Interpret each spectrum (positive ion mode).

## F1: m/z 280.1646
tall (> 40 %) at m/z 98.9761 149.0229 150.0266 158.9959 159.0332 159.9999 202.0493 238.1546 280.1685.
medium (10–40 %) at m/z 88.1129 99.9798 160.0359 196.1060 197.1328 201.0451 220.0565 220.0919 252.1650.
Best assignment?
Mass differences fit C2H2O to 238.1546. By mass alone: 88.1129 C5H14N+. Formula: undetermined. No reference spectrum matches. Observed at 0.1 min.

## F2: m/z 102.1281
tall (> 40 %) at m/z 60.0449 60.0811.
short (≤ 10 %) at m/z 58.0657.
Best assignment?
Mass differences fit C3H6 to 60.0811. By mass alone: 60.0811 C3H10N+. Formula: undetermined. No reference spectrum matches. Observed at 0.1 min.

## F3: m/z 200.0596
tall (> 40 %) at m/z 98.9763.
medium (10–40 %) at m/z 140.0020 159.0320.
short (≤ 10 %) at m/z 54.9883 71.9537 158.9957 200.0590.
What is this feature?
Probably not a sample metabolite as such: calcium adduct ion, CaC7H14NO3+. Confidence 0.58. Observed at 0.1 min.

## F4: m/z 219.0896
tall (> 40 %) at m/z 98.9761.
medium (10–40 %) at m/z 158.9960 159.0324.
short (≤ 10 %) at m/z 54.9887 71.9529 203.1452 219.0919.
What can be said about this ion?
Likely metal adduct ion. Confidence 0.71. Observed at 0.2 min.

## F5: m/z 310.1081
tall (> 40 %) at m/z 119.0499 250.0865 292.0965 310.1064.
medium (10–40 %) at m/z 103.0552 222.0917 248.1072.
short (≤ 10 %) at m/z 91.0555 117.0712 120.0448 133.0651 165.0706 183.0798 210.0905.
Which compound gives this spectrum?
[M+H]+ of C18H15NO4; best candidate, uncertain: O=C(O)CCc1nc(-c2ccc(O)cc2)c(-c2ccccc2)o1. Class: Azoles. Confidence 0.53. Observed at 0.4 min.
Structure candidates for C18H15NO4 [M+H]+, most likely first: O=C(O)CCc1nc(-c2ccc(O)cc2)c(-c2ccccc2)o1 (53%) | O=C(O)CCc1nc(-c2ccccc2)c(-c2ccc(O)cc2)o1 (11%) | other (36%)
Annotated peaks: m/z 103.0552 C8H7+ | m/z 119.0499 C8H7O+ | m/z 120.0448 C7H6NO+ | m/z 133.0651 C9H9O+ | m/z 165.0706 C13H9+ | m/z 222.0917 C15H12NO+ loss of C3H4O3 | m/z 248.1072 C17H14NO+ loss of CH2O3 | m/z 250.0865 C16H12NO2+ loss of C2H4O2 | m/z 292.0965 C18H14NO3+ loss of H2O | m/z 310.1064 C18H16NO4+ (precursor)

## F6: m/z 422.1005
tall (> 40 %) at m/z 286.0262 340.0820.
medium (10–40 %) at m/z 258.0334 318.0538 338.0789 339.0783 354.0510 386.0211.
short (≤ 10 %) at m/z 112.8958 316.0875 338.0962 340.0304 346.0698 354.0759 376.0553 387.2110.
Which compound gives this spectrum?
Tentative formulas, best first: C18H20N3O7S+ (score 0.74, explains 79%); C20H21ClNO7+ (score 0.24, explains 75%). Top candidate: [M+H]+ of C18H19N3O7S. Assuming C18H20N3O7S+: fragment formulas: 340.0820 C18H14NO6+, 318.0538 C14H12N3O4S+, 258.0334 C12H8N3O2S+. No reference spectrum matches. Observed at 0.4 min.

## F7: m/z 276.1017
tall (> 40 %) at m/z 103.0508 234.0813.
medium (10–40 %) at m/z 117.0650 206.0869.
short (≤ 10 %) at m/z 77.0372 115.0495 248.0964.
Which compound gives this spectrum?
Tentative composition C18H14NO2+. Observed at 0.4 min.

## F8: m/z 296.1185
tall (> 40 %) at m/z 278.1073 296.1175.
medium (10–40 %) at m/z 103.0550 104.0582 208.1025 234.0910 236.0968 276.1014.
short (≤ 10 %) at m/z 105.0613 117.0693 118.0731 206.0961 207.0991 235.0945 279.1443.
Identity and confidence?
Tentative composition C18H16NO3+. The selected precursor is its M+2 isotope peak. Observed at 0.4 min.

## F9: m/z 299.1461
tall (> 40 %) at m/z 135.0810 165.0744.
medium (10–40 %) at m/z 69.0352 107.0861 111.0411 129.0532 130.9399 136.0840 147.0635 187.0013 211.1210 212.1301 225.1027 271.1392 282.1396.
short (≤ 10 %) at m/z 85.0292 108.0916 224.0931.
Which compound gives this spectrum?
By mass alone: 135.0810 C9H11O+, 107.0861 C8H11+, 85.0292 C4H5O2+. Formula: undetermined. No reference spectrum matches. Observed at 0.4 min.

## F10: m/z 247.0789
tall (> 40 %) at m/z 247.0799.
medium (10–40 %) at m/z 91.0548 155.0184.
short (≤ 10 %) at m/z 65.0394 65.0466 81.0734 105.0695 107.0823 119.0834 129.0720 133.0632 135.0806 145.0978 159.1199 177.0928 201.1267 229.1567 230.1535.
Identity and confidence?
Tentative composition C14H15O2S+. Observed at 0.6 min.

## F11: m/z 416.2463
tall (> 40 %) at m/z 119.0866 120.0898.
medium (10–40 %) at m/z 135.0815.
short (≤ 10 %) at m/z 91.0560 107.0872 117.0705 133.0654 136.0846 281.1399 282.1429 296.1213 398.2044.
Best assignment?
By mass alone: 135.0815 C9H11O+, 119.0866 C9H11+. Formula: undetermined. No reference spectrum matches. Observed at 0.6 min.

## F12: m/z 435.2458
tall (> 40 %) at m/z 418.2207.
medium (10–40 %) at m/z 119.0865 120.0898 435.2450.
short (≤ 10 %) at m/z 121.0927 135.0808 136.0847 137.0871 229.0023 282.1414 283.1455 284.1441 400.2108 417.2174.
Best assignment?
Mass differences fit NH3 to 418.2207. By mass alone: 135.0808 C9H11O+, 119.0865 C9H11+. Formula: undetermined. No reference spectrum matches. Observed at 0.6 min.

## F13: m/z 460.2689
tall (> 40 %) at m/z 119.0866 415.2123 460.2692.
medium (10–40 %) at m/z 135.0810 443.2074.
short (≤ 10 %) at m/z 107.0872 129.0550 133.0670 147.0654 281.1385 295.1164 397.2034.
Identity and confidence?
Tentative composition C26H38NO6+. Confidence 0.59. Observed at 0.6 min.
Annotated peaks: m/z 119.0866 C9H11+ | m/z 135.0810 C9H11O+ | m/z 281.1385 C15H21O5+ | m/z 415.2123 C24H31O6+ loss of C2H7N | m/z 460.2692 C26H38NO6+ (precursor)

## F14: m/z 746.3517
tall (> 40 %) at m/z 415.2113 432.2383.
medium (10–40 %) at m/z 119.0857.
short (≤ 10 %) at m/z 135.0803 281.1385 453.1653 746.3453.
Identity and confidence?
By mass alone: 119.0857 C9H11+. Tentative formulas, best first: C43H56NO6S2+ (score 0.25, explains 100%). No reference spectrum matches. Observed at 0.7 min.

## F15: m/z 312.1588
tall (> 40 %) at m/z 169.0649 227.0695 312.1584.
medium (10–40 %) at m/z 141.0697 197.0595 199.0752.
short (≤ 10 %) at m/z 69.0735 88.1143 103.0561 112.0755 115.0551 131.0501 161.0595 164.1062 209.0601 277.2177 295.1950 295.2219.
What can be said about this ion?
[M+H]+ of C19H21NO3, probably Piperettine, O=C(C=CC=CC=Cc1ccc2c(c1)OCO2)N1CCCCC1. Confidence 0.71. Observed at 0.7 min.
Structure candidates for C19H21NO3 [M+H]+, most likely first: Piperettine, O=C(C=CC=CC=Cc1ccc2c(c1)OCO2)N1CCCCC1 (71%) | other (29%)
Annotated peaks: m/z 112.0755 C6H10NO+ (*C(=O)N1CCCCC1) | m/z 115.0551 C9H7+ | m/z 131.0501 C9H7O+ | m/z 141.0697 C11H9+ | m/z 164.1062 C10H14NO+ (*C=CC=CC(=O)N1CCCCC1) | m/z 169.0649 C12H9O+ | m/z 197.0595 C13H9O2+ | m/z 199.0752 C13H11O2+ (*C=CC=CC=Cc1ccc2c(c1)OCO2) | m/z 227.0695 C14H11O3+ (*C(=O)C=CC=CC=Cc1ccc2c(c1)OCO2) | m/z 312.1584 C19H22NO3+ (precursor)

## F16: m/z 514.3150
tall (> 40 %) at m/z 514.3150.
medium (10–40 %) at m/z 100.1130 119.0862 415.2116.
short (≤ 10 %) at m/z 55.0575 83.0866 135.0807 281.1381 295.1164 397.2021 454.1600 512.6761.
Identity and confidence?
Tentative formulas, best first: C30H44NO6+ (score 0.60, explains 85%). Assuming C30H44NO6+: assigned ions: 415.2116 C24H31O6+, 281.1381 C15H21O5+, 135.0807 C9H11O+, 119.0862 C9H11+, 100.1130 C6H14N+, 83.0866 C6H11+. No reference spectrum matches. Observed at 0.7 min.

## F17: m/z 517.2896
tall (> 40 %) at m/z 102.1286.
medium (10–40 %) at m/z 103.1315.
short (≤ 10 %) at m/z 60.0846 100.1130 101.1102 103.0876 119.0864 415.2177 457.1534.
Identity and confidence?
By mass alone: 103.0876 C4H11N2O+, 102.1286 C6H16N+. Formula: undetermined. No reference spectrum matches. Observed at 0.7 min.

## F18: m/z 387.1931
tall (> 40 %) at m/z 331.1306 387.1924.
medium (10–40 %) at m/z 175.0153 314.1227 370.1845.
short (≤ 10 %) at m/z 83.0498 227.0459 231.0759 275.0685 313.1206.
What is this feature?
Tentative composition C21H27N2O5+. A better scan would help confirm this. Confidence 0.61. Observed at 0.7 min.
Annotated peaks: m/z 231.0759 C12H11N2O3+ | m/z 331.1306 C17H19N2O5+ loss of C4H8 | m/z 387.1924 C21H27N2O5+ (precursor)

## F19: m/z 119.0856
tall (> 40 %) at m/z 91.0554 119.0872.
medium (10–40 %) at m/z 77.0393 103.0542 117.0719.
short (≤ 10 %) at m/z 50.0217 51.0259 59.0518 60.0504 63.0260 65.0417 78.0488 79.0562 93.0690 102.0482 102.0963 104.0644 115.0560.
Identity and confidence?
Mass differences fit C2H4 to 91.0554, C3H6 to 77.0393. By mass alone: 103.0542 C8H7+, 77.0393 C6H5+. Formula: undetermined. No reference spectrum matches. Observed at 0.8 min.

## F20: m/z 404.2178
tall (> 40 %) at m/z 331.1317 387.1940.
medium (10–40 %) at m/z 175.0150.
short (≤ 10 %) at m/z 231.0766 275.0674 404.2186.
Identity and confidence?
Likely metal adduct ion. Confidence 0.57. Observed at 0.8 min.

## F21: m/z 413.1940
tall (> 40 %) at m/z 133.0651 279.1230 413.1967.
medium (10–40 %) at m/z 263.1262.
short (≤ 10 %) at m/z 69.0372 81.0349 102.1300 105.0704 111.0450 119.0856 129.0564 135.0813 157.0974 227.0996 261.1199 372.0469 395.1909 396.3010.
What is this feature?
Likely formula C24H28O6 ([M+H]+, ion C24H29O6+). Confidence 0.89. Observed at 0.8 min.
Annotated peaks: m/z 111.0450 C6H7O2+ | m/z 119.0856 C9H11+ | m/z 133.0651 C9H9O+ | m/z 135.0813 C9H11O+ | m/z 263.1262 C15H19O4+ | m/z 279.1230 C15H19O5+ | m/z 413.1967 C24H29O6+ (precursor)

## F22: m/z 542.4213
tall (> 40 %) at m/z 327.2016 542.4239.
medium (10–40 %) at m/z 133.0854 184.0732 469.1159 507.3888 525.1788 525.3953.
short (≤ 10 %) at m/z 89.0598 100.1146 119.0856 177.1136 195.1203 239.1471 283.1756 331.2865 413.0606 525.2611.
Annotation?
Mass differences fit NH3 to 525.3953. By mass alone: 119.0856 C9H11+, 89.0598 C4H9O2+. Formula: undetermined. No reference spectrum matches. Observed at 0.8 min.

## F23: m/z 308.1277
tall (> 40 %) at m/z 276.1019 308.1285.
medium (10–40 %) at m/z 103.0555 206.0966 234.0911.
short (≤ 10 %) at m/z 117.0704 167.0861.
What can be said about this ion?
Likely formula C19H17NO3 ([M+H]+, ion C19H18NO3+). Confidence 0.77. Observed at 0.8 min.
Annotated peaks: m/z 206.0966 C15H12N+ | m/z 234.0911 C16H12NO+ loss of C3H6O2 | m/z 276.1019 C18H14NO2+ loss of CH4O | m/z 308.1285 C19H18NO3+ (precursor)

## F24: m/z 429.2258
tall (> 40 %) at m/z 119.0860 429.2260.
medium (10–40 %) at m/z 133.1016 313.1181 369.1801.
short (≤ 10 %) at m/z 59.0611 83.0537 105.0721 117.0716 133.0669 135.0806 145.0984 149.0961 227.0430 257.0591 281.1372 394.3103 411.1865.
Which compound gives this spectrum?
By mass alone: 133.1016 C10H13+, 119.0860 C9H11+. Formula: undetermined. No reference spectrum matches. Observed at 0.8 min.

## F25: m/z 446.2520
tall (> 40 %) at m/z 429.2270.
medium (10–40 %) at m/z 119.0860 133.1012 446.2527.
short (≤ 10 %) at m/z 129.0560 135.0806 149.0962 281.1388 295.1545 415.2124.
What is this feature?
Tentative composition C25H36NO6+. This ion alone may not settle the call. Confidence 0.55. Observed at 0.8 min.
Annotated peaks: m/z 119.0860 C9H11+ | m/z 133.1012 C10H13+ | m/z 135.0806 C9H11O+ | m/z 149.0962 C10H13O+ | m/z 281.1388 C15H21O5+ | m/z 295.1545 C16H23O5+ | m/z 429.2270 C25H33O6+ loss of NH3 | m/z 446.2527 C25H36NO6+ (precursor)

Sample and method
Source: Homo sapiens
Method: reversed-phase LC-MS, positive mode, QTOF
Clinical group: scleroderma with PAH
Treatment: rest
Material: plasma
Data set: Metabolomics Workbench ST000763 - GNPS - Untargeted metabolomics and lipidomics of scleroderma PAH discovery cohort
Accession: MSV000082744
